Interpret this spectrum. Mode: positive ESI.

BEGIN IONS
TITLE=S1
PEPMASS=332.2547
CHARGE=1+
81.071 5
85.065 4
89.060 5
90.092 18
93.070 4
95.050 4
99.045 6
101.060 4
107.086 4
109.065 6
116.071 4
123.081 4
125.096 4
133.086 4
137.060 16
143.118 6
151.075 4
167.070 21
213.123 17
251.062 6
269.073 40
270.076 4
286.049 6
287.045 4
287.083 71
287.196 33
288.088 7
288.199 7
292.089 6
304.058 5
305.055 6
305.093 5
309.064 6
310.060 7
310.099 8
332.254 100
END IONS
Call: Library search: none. No formula scored well. Small ions: 143.118 C7H15N2O+, 125.096 C8H13O+, 123.081 C8H11O+, 116.071 C5H10NO2+, 109.065 C7H9O+, 107.086 C8H11+, 101.060 C5H9O2+, 99.045 C5H7O2+, 95.050 C6H7O+, 93.070 C7H9+, 90.092 C4H12NO+, 89.060 C4H9O2+, 85.065 C5H9O+, 81.071 C6H9+. Eluted at 3.1 min.

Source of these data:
Source given for the study: environmental samples
Instrument: Q Exactive
Preparation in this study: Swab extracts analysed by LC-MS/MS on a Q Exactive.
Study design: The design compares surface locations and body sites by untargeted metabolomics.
Material: car surface swab
Area: back
Dataset: MS Human habitat Group 3
Keywords: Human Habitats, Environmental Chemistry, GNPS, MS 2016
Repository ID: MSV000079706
